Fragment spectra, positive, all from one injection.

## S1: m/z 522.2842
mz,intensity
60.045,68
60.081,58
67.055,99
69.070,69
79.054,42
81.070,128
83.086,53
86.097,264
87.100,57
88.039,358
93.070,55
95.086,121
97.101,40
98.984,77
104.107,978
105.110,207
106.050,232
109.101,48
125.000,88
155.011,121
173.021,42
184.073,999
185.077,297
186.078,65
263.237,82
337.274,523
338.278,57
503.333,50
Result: Ion formula probably C24H45NO9P+. This scan alone may not settle the call. (p = 0.56). tR 6.1 min.
Peaks: 60.045 C2H6NO+ | 60.081 C3H10N+ | 67.055 C5H7+ | 69.070 C5H9+ | 79.054 C6H7+ | 81.070 C6H9+ | 83.086 C6H11+ | 86.097 C5H12N+ | 88.039 C3H6NO2+ | 93.070 C7H9+ | 95.086 C7H11+ | 97.101 C7H13+ | 98.984 H4O4P+ | 104.107 C5H14NO+ | 106.050 C3H8NO3+ | 109.101 C8H13+ | 125.000 C2H6O4P+ | 155.011 C3H8O5P+ | 173.021 C3H10O6P+ | 184.073 C5H15NO4P+ | 263.237 C18H31O+ | 337.274 C21H37O3+

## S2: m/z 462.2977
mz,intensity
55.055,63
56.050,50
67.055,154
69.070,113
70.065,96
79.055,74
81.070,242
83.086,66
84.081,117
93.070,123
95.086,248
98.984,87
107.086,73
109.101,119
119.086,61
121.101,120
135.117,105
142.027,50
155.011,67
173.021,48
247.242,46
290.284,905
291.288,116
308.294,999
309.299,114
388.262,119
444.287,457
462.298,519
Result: Probably LPE O-18:3, C23H44NO6P, as [M+H]+. (p = 0.85). tR 6.1 min.
Peaks: 55.055 C4H7+ | 56.050 C3H6N+ | 67.055 C5H7+ | 69.070 C5H9+ | 70.065 C4H8N+ | 79.055 C6H7+ | 81.070 C6H9+ | 83.086 C6H11+ | 84.081 C5H10N+ | 93.070 C7H9+ | 95.086 C7H11+ | 98.984 H4O4P+ | 107.086 C8H11+ | 109.101 C8H13+ | 119.086 C9H11+ | 121.101 C9H13+ | 135.117 C10H15+ | 142.027 C2H9NO4P+ | 155.011 C3H8O5P+ | 173.021 C3H10O6P+ | 247.242 C18H31+ | 290.284 C20H36N+ | 308.294 C20H38NO+ | 388.262 C20H39NO4P+ loss of C3H6O2 | 444.287 C23H43NO5P+ loss of H2O | 462.298 C23H45NO6P+ precursor

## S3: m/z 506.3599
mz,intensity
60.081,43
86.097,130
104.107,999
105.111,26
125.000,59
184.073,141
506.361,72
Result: Probably LPC O-18:2, C26H52NO6P, as [M+H]+. (p = 0.78). tR 6.1 min.
Peaks: 60.081 C3H10N+ | 86.097 C5H12N+ | 104.107 C5H14NO+ | 125.000 C2H6O4P+ | 184.073 C5H15NO4P+ | 506.361 C26H53NO6P+ precursor

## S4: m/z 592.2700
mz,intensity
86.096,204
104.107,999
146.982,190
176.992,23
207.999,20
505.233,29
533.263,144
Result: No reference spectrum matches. No confident formula. Small ions: 104.107 C5H14NO+, 86.096 C5H12N+. tR 6.2 min.

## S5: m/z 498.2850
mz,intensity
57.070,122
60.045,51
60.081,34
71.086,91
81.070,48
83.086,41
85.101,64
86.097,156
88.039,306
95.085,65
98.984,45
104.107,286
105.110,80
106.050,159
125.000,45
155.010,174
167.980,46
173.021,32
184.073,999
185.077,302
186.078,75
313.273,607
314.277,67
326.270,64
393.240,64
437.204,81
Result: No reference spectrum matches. No confident formula. Small ions: 106.050 C3H8NO3+, 104.107 C5H14NO+, 95.085 C7H11+, 88.039 C3H6NO2+, 86.097 C5H12N+, 85.101 C6H13+, 71.086 C5H11+, 60.045 C2H6NO+, 57.070 C4H9+. tR 6.2 min.

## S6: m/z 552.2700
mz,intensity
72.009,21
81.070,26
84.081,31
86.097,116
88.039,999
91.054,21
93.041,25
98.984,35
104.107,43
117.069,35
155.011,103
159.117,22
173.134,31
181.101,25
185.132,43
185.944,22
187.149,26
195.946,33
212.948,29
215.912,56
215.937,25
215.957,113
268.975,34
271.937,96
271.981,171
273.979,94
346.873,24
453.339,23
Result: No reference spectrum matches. No confident formula. Small ions: 88.039 C3H6NO2+, 86.097 C5H12N+. tR 6.2 min.

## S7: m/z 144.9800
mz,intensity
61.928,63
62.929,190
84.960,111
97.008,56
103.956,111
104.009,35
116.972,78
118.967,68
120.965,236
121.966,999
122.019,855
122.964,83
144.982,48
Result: Likely inorganic or metal-containing ion. (p = 0.80). tR 6.2 min.

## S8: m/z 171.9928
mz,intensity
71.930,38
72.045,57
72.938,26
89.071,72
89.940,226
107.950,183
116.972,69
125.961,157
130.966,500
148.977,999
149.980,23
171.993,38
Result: Likely inorganic or metal-containing ion. (p = 0.80). tR 6.2 min.

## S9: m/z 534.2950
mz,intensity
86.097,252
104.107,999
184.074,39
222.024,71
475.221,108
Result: Probably LPC 16:0, C24H50NO7P, as [M+K]+. (p = 0.82). tR 6.2 min.
Peaks: 86.097 C5H12N+ | 104.107 C5H14NO+ | 475.221 C21H41KO7P+ loss of C3H9N

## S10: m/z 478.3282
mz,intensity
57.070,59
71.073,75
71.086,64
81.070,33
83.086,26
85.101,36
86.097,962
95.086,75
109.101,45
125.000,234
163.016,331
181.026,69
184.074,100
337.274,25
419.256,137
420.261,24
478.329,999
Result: Probably LPC 16:0, C24H50NO7P, as [M+H-H2O]+. (p = 0.82). tR 6.2 min.
Peaks: 57.070 C4H9+ | 71.086 C5H11+ | 86.097 C5H12N+ | 95.086 C7H11+ | 109.101 C8H13+ | 125.000 C2H6O4P+ | 163.016 C5H8O4P+ | 181.026 C5H10O5P+ | 184.074 C5H15NO4P+ | 419.256 C21H40O6P+ loss of C3H9N | 478.329 C24H49NO6P+ precursor

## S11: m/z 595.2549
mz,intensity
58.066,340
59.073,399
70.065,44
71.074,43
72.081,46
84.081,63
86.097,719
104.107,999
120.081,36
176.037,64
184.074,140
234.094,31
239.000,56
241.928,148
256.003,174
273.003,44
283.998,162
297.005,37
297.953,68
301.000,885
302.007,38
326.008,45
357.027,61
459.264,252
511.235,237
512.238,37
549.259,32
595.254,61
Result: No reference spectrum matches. No confident formula. Small ions: 104.107 C5H14NO+, 86.097 C5H12N+, 84.081 C5H10N+, 58.066 C3H8N+. tR 6.2 min.

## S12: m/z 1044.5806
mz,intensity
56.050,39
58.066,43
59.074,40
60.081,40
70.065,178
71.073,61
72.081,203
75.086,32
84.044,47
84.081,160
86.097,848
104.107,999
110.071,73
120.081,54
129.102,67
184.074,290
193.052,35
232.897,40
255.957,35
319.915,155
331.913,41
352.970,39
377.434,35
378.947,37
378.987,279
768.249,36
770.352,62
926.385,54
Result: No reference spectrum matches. No confident formula. Small ions: 129.102 C6H13N2O+, 120.081 C8H10N+, 110.071 C5H8N3+, 104.107 C5H14NO+, 86.097 C5H12N+, 84.081 C5H10N+, 72.081 C4H10N+, 70.065 C4H8N+. tR 6.2 min.

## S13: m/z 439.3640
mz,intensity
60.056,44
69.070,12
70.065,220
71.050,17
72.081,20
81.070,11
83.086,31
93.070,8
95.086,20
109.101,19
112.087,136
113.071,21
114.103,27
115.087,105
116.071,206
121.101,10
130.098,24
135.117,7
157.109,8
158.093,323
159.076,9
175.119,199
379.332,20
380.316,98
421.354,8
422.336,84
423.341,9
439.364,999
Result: A weak lead: FA 18:1 amide of arginine, C24H46N4O3, [M+H]+. (p = 0.53). tR 6.2 min.
Peaks: 70.065 C4H8N+ | 71.050 C4H7O+ | 72.081 C4H10N+ | 83.086 C6H11+ | 95.086 C7H11+ | 109.101 C8H13+ | 112.087 C5H10N3+ | 113.071 C5H9N2O+ | 114.103 C5H12N3+ | 115.087 C5H11N2O+ | 116.071 C5H10NO2+ | 130.098 C5H12N3O+ | 158.093 C6H12N3O2+ | 175.119 C6H15N4O2+ | 379.332 C23H43N2O2+ loss of CH4N2O | 380.316 C23H42NO3+ loss of CH5N3 | 439.364 C24H47N4O3+ precursor

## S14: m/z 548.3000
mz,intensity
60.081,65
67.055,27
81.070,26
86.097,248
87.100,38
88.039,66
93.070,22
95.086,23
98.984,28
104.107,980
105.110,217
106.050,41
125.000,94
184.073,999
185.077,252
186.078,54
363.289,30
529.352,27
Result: A weak lead: LPS 20:3, C26H46NO9P, [M+H]+. (p = 0.51). tR 6.3 min.
Peaks: 60.081 C3H10N+ | 86.097 C5H12N+ | 88.039 C3H6NO2+ | 104.107 C5H14NO+ | 106.050 C3H8NO3+ | 125.000 C2H6O4P+ | 184.073 C5H15NO4P+

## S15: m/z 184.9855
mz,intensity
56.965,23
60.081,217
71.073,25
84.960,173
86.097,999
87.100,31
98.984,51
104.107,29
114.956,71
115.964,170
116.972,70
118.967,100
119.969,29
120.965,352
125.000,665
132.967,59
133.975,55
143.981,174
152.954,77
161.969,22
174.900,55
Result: Likely inorganic or metal-containing ion. (p = 0.80). tR 6.3 min.

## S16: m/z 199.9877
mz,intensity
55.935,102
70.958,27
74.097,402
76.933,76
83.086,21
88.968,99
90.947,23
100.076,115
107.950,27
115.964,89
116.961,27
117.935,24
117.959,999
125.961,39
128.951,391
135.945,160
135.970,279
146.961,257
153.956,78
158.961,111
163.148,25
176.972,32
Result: Likely inorganic or metal-containing ion. (p = 0.80). tR 6.3 min.

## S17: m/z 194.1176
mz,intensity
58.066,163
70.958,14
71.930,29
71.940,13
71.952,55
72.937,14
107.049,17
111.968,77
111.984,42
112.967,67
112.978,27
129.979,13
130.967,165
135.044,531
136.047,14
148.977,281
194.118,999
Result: [M]+ of C11H16NO2; best candidate, uncertain: (4-carboxyphenyl)methyl-trimethylazanium, C[N+](C)(C)Cc1ccc(C(=O)O)cc1. (p = 0.52). tR 6.3 min.
Structure candidates for C11H16NO2 [M]+, most likely first: (4-carboxyphenyl)methyl-trimethylazanium, C[N+](C)(C)Cc1ccc(C(=O)O)cc1 (0.52) | none of these (0.48)
Peaks: 58.066 C3H8N+ | 135.044 C8H7O2+ loss of C3H9N | 194.118 C11H16NO2+ precursor

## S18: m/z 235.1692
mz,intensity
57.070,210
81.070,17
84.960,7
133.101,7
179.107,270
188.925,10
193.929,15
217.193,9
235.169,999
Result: Likely 3,5-Ditert-butyl-4-hydroxybenzaldehyde, CC(C)(C)c1cc(C=O)cc(C(C)(C)C)c1O (C15H22O2, [M+H]+). (p = 0.88). tR 6.3 min.
Structure candidates for C15H22O2 [M+H]+, most likely first: 3,5-Ditert-butyl-4-hydroxybenzaldehyde, CC(C)(C)c1cc(C=O)cc(C(C)(C)C)c1O (0.88) | 3,5-Di-tert-butylsalicylaldehyde, CC(C)(C)c1cc(C=O)c(O)c(C(C)(C)C)c1 (0.06) | none of these (0.06)
Peaks: 57.070 C4H9+ from *C(C)(C)C | 81.070 C6H9+ | 179.107 C11H15O2+ from *c1cc(C=O)cc(C(C)(C)C)c1O | 235.169 C15H23O2+ precursor

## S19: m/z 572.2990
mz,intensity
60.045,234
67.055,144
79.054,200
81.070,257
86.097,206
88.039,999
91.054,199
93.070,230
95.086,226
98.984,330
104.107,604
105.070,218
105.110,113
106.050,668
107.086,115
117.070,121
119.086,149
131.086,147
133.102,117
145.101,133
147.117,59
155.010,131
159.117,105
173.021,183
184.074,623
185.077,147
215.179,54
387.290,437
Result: A weak lead: LPS 22:5, C28H46NO9P, [M+H]+. (p = 0.65). tR 6.3 min.
Peaks: 60.045 C2H6NO+ | 67.055 C5H7+ | 79.054 C6H7+ | 81.070 C6H9+ | 86.097 C5H12N+ | 88.039 C3H6NO2+ | 91.054 C7H7+ | 93.070 C7H9+ | 95.086 C7H11+ | 98.984 H4O4P+ | 104.107 C5H14NO+ | 105.070 C8H9+ | 106.050 C3H8NO3+ | 107.086 C8H11+ | 117.070 C9H9+ | 119.086 C9H11+ | 131.086 C10H11+ | 133.102 C10H13+ | 145.101 C11H13+ | 147.117 C11H15+ | 155.010 C3H8O5P+ | 159.117 C12H15+ | 173.021 C3H10O6P+ | 184.074 C5H15NO4P+ | 215.179 C16H23+ | 387.290 C25H39O3+

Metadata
Sample origin: Mus musculus
Acquired on: Q Exactive
Preparation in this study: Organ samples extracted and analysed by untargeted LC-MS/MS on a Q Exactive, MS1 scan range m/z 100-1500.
Run details: material: spleen; sex: female
Project: ABX 3D Mouse Plates 22-28
Keywords: 3DMouse
